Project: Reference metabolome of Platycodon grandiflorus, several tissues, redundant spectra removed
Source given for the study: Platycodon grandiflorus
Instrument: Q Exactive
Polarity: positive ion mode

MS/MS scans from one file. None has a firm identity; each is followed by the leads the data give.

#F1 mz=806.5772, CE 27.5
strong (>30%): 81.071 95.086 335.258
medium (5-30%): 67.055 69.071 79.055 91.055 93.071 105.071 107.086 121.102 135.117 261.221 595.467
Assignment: By mass alone: 135.117 C10H15+, 121.102 C9H13+, 107.086 C8H11+, 105.071 C8H9+, 95.086 C7H11+, 93.071 C7H9+, 81.071 C6H9+. No confident formula. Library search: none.

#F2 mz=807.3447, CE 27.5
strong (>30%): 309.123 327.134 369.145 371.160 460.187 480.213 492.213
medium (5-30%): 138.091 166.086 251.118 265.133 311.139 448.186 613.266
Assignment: [M+H]+ of C41H50N4O13; a weak lead is C=CC1=C(C)C(Cc2[nH]c(C3c4[nH]c(Cc5[nH]c(C=O)c(C)c5CCOC5OC(CO)C(O)C(O)C5O)c(C)c4C(=O)C3C(=O)OC)c(CCC(=O)O)c2C)NC1=O or something close to it. Class: Tetrapyrroles and derivatives. Confidence 0.54.
Chance of each structure for C41H50N4O13 [M+H]+: C=CC1=C(C)C(Cc2[nH]c(C3c4[nH]c(Cc5[nH]c(C=O)c(C)c5CCOC5OC(CO)C(O)C(O)C5O)c(C)c4C(=O)C3C(=O)OC)c(CCC(=O)O)c2C)NC1=O (0.54); not listed (0.46)
Peak formulas, by exact mass: 492.213 C27H30N3O6+; 480.213 C26H30N3O6+; 460.187 C26H26N3O5+; 448.186 C22H28N2O8+•; 371.160 C20H23N2O5+; 369.145 C20H21N2O5+; 327.134 C18H19N2O4+; 311.139 C18H19N2O3+; 309.123 C18H17N2O3+; 265.133 C17H17N2O+; 251.118 C16H15N2O+; 166.086 C9H12NO2+; 138.091 C8H12NO+

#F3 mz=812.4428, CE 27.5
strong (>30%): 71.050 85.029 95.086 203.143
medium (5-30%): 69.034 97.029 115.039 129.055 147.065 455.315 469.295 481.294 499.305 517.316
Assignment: C41H66NO15+; most likely C41H62O15 as [M+NH4]+. No structure assigned. Confidence 0.80.
Peak formulas, by exact mass: 517.316 C30H45O7+; 499.305 C30H43O6+; 469.295 C29H41O5+; 203.143 C14H19O+; 147.065 C6H11O4+; 129.055 C6H9O3+; 115.039 C5H7O3+; 97.029 C5H5O2+; 95.086 C7H11+; 85.029 C4H5O2+; 71.050 C4H7O+; 69.034 C4H5O+

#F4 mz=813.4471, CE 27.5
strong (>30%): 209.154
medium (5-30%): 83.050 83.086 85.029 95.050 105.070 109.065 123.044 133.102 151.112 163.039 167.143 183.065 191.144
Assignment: By mass alone: 167.143 C11H19O+, 151.112 C10H15O+, 133.102 C10H13+, 123.044 C7H7O2+, 109.065 C7H9O+, 105.070 C8H9+, 95.050 C6H7O+, 85.029 C4H5O2+, 83.086 C6H11+, 83.050 C5H7O+. No confident formula. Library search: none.

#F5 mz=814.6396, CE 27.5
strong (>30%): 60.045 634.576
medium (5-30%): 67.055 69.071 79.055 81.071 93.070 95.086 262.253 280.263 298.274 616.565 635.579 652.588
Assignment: Probably HexCer 40:2;O4, C46H87NO10, as [M+H]+. Confidence 0.89.
Peak formulas, by exact mass: 652.588 C40H78NO5+; 634.576 C40H76NO4+; 298.274 C18H36NO2+; 280.263 C18H34NO+; 262.253 C18H32N+; 95.086 C7H11+; 93.070 C7H9+; 81.071 C6H9+; 79.055 C6H7+; 69.071 C5H9+; 67.055 C5H7+; 60.045 C2H6NO+

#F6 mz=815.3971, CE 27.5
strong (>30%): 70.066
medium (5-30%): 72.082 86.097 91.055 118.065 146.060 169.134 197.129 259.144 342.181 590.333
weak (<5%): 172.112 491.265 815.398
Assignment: By mass alone: 169.134 C9H17N2O+, 146.060 C9H8NO+, 118.065 C8H8N+, 91.055 C7H7+, 86.097 C5H12N+. No confident formula. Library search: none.

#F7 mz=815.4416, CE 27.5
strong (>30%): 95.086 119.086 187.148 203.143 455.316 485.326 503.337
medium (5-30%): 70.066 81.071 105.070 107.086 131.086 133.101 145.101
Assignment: By mass alone: 145.101 C11H13+, 133.101 C10H13+, 131.086 C10H11+, 119.086 C9H11+, 107.086 C8H11+, 105.070 C8H9+, 95.086 C7H11+. No confident formula. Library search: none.

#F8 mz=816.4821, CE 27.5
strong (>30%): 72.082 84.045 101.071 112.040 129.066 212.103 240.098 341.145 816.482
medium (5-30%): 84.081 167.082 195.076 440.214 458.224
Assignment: By mass alone: 167.082 C8H11N2O2+, 129.066 C5H9N2O2+, 112.040 C5H6NO2+, 101.071 C4H9N2O+, 84.081 C5H10N+, 84.045 C4H6NO+. No confident formula. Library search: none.
